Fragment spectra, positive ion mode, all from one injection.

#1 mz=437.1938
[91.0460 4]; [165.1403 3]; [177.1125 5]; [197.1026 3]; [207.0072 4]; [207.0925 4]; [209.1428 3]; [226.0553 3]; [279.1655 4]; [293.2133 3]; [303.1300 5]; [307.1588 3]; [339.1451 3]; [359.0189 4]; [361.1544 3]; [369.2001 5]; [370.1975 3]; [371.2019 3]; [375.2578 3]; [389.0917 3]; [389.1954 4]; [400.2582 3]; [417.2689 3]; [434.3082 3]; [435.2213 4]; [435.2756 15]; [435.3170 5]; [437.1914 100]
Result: Best ion formula, uncertain: C24H30NaO6+. This ion alone may not settle the call. It comes off at 312 s.

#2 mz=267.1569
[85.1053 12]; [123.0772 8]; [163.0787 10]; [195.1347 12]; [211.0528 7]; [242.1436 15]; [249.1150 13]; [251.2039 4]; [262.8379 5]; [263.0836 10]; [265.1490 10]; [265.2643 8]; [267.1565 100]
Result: Best ion formula, uncertain: C15H23O4+. This scan alone may not settle the call. It comes off at 315 s.

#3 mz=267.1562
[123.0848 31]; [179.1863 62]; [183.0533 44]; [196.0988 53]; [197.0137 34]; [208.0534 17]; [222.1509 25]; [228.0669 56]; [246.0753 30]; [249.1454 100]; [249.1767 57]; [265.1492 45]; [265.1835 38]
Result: Mass differences fit H2O to 249.1454. Best ion formula, uncertain: C15H23O4+. This scan alone may not settle the call. It comes off at 318 s.

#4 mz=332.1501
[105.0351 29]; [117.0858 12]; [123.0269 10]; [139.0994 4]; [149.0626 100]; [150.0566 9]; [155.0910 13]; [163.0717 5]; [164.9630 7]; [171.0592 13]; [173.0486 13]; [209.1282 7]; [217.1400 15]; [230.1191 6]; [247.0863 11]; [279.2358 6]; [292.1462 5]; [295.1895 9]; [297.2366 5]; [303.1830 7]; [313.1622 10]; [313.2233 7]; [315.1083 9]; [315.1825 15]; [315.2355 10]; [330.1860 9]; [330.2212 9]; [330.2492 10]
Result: Best ion formula, uncertain: C18H22NO5+. This scan alone may not settle the call. Some main peaks are unassigned, so the spectrum may be mixed. It comes off at 304 s.

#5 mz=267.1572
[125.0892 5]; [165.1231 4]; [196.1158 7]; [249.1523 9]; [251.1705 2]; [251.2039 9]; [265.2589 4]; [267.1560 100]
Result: Best ion formula, uncertain: C15H23O4+. This scan alone may not settle the call. It comes off at 306 s.

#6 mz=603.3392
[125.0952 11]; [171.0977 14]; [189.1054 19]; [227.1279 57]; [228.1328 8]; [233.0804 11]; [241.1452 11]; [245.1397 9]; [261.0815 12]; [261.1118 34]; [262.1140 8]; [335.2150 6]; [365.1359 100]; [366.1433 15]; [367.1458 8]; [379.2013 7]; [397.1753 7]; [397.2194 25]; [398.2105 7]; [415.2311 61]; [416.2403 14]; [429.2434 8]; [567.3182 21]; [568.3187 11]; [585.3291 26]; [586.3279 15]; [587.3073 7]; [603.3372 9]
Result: Mass differences fit H2O to 585.3291, 2 H2O to 567.3182. The ion is C30H51O12+. This scan alone may not settle the call. It comes off at 315 s.

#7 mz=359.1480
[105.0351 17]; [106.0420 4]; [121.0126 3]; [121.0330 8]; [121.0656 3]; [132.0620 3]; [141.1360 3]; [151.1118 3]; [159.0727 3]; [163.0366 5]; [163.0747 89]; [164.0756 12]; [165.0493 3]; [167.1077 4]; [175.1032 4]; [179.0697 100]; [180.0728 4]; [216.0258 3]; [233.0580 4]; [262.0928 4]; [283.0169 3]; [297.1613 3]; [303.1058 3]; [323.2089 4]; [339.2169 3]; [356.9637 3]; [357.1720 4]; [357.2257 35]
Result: C20H23O6+; most likely C20H22O6 as [M+H]+. No structure assigned. This scan alone may not settle the call. It comes off at 318 s.

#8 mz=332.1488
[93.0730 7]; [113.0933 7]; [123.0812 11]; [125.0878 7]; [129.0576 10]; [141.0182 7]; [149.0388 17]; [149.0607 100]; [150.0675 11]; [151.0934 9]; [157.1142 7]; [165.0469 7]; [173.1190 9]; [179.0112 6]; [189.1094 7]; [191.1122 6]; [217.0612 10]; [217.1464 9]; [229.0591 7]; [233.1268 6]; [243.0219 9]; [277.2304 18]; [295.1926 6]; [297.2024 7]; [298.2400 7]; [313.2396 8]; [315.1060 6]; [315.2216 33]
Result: Best ion formula, uncertain: C18H22NO5+. It comes off at 305 s.

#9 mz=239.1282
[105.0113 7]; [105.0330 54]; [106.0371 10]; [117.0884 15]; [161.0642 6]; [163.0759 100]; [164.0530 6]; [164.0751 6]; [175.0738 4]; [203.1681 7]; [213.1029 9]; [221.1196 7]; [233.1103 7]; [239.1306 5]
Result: C13H19O4+; most likely C13H18O4 as [M+H]+. No structure assigned. Likely class: Benzene and substituted derivatives. This scan alone may not settle the call. It comes off at 313 s.
Structure candidates for C13H18O4 [M+H]+, most likely first: 1-(2-hydroxypropoxy)propan-2-yl benzoate, CC(O)COCC(C)OC(=O)c1ccccc1, p=0.17; 1-(1-hydroxypropan-2-yloxy)propan-2-yl benzoate, CC(CO)OCC(C)OC(=O)c1ccccc1, p=0.08; 2-(2-hydroxypropoxy)propyl benzoate, CC(O)COC(C)COC(=O)c1ccccc1, p=0.08; 3-(3-hydroxypropoxy)propyl benzoate, O=C(OCCCOCCCO)c1ccccc1, p=0.05; 2-(1-hydroxypropan-2-yloxy)propyl benzoate, CC(CO)OC(C)COC(=O)c1ccccc1, p=0.04; something else, p=0.58

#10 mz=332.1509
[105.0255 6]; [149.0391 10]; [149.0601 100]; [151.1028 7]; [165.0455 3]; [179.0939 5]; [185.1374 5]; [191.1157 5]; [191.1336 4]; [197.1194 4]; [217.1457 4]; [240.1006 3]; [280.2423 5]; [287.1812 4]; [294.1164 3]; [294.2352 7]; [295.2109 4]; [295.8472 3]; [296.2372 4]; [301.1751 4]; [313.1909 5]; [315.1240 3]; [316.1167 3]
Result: The ion is C18H22NO5+. This scan alone may not settle the call. It comes off at 309 s.
Structure candidates for C18H18O5 [M+NH4]+, most likely first: Diethylene glycol dibenzoate, O=C(OCCOCCOC(=O)c1ccccc1)c1ccccc1, p=0.30; something else, p=0.70

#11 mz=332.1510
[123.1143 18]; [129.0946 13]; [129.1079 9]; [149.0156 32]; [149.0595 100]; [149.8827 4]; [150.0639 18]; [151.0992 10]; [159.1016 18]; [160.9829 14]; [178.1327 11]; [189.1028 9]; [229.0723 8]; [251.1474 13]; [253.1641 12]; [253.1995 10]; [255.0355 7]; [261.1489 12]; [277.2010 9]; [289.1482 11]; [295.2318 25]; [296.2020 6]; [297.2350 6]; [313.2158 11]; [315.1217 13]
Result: Mass differences fit HNCO to 289.1482. Best ion formula, uncertain: C18H22NO5+. This scan alone may not settle the call. Some main peaks are unassigned, so the spectrum may be mixed. It comes off at 316 s.

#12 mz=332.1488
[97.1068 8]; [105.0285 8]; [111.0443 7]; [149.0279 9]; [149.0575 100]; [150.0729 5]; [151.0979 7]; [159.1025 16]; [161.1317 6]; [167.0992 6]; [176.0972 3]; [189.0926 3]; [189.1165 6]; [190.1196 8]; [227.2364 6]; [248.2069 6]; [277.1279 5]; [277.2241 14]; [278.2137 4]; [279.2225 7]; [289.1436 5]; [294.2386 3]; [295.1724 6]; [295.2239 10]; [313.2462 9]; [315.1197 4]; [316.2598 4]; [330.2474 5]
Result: The ion is C18H22NO5+. This scan alone may not settle the call. Some main peaks are unassigned, so the spectrum may be mixed. It comes off at 315 s.

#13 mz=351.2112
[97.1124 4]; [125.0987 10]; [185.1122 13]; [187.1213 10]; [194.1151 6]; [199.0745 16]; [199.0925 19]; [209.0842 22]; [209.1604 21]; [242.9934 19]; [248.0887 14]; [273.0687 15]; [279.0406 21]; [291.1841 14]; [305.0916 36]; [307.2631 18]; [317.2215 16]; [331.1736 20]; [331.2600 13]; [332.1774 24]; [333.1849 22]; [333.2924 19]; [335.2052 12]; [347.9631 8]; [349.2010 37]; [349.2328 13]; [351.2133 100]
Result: Best ion formula, uncertain: C18H32NaO5+. This ion alone may not settle the call. Some main peaks are unassigned, so the spectrum may be mixed. It comes off at 307 s.

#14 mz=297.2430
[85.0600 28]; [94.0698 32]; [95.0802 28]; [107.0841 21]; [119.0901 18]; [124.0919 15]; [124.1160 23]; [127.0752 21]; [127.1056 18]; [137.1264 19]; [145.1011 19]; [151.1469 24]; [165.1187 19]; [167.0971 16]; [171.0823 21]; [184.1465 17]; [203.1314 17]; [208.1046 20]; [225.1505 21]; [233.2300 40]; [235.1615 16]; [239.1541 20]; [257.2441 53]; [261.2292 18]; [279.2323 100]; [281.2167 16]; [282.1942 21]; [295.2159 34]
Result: Mass differences fit H2O to 279.2323, CH2O2 + H2O to 233.2300. Best ion formula, uncertain: C18H33O3+. Some main peaks are unassigned, so the spectrum may be mixed. It comes off at 311 s.

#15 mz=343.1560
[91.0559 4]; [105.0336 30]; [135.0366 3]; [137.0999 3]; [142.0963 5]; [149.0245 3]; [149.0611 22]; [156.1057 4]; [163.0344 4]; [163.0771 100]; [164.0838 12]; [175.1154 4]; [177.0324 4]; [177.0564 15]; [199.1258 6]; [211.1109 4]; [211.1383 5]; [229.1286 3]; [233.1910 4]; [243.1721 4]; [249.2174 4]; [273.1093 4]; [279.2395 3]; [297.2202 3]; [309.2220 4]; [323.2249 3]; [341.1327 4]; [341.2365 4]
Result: [M+H]+ of C20H22O5; probably Di(propylene glycol) dibenzoate, CC(COCC(C)OC(=O)c1ccccc1)OC(=O)c1ccccc1 or a near isomer. It comes off at 306 s.
Structure candidates for C20H22O5 [M+H]+, most likely first: Di(propylene glycol) dibenzoate, CC(COCC(C)OC(=O)c1ccccc1)OC(=O)c1ccccc1, p=0.43; 2-(2-benzoyloxypropoxy)propyl benzoate, CC(COC(=O)c1ccccc1)OCC(C)OC(=O)c1ccccc1, p=0.09; 3-(3-benzoyloxypropoxy)propyl benzoate, O=C(OCCCOCCCOC(=O)c1ccccc1)c1ccccc1, p=0.05; something else, p=0.43

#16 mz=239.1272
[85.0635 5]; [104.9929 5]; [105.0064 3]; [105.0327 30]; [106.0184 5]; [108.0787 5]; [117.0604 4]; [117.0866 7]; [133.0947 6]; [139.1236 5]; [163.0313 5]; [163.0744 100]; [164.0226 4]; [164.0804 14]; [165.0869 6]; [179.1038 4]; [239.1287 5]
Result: C13H19O4+; most likely C13H18O4 as [M+H]+. No structure assigned. Likely class: Benzene and substituted derivatives. This scan alone may not settle the call. It comes off at 312 s.
Structure candidates for C13H18O4 [M+H]+, most likely first: 1-(2-hydroxypropoxy)propan-2-yl benzoate, CC(O)COCC(C)OC(=O)c1ccccc1, p=0.17; 1-(1-hydroxypropan-2-yloxy)propan-2-yl benzoate, CC(CO)OCC(C)OC(=O)c1ccccc1, p=0.08; 2-(2-hydroxypropoxy)propyl benzoate, CC(O)COC(C)COC(=O)c1ccccc1, p=0.08; 3-(3-hydroxypropoxy)propyl benzoate, O=C(OCCCOCCCO)c1ccccc1, p=0.05; 2-(1-hydroxypropan-2-yloxy)propyl benzoate, CC(CO)OC(C)COC(=O)c1ccccc1, p=0.04; something else, p=0.58

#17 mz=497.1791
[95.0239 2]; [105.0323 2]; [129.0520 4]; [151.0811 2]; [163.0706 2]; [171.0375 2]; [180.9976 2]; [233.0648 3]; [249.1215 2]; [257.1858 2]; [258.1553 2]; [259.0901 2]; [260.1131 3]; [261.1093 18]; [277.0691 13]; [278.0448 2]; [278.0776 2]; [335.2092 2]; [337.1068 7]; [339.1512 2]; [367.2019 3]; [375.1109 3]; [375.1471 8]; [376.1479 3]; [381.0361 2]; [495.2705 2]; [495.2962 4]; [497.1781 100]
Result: C25H30NaO9+; most likely C25H30O9 as [M+Na]+. No structure assigned. Likely class: Benzene and substituted derivatives. This scan alone may not settle the call. It comes off at 309 s.

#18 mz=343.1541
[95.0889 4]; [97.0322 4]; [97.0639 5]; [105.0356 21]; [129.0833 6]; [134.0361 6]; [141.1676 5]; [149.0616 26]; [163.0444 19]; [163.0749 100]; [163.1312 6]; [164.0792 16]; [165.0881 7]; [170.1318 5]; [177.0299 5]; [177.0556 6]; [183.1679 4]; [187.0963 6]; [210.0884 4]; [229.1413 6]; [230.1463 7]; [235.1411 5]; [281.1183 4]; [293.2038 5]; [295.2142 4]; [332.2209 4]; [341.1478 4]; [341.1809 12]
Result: [M+H]+ of C20H22O5; probably Di(propylene glycol) dibenzoate, CC(COCC(C)OC(=O)c1ccccc1)OC(=O)c1ccccc1 or a near isomer. It comes off at 308 s.
Structure candidates for C20H22O5 [M+H]+, most likely first: Di(propylene glycol) dibenzoate, CC(COCC(C)OC(=O)c1ccccc1)OC(=O)c1ccccc1, p=0.43; something else, p=0.57

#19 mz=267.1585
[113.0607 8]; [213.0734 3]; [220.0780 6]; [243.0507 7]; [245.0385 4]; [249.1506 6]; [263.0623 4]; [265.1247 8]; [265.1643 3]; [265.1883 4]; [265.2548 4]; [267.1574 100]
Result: Mass differences fit H2O to 249.1506. Best ion formula, uncertain: C15H23O4+. This scan alone may not settle the call. It comes off at 308 s.

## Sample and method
Sample origin: Homo sapiens
Instrument: maXis
Preparation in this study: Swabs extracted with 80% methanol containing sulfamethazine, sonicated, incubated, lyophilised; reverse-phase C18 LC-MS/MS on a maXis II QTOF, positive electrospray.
Sample metadata: treatment: decomposition of donor body outdoors; method: reverse phase C18, positive ESI, maXis II; clinical group: deceased; material: skin swab; extract: 80% methanol
Study: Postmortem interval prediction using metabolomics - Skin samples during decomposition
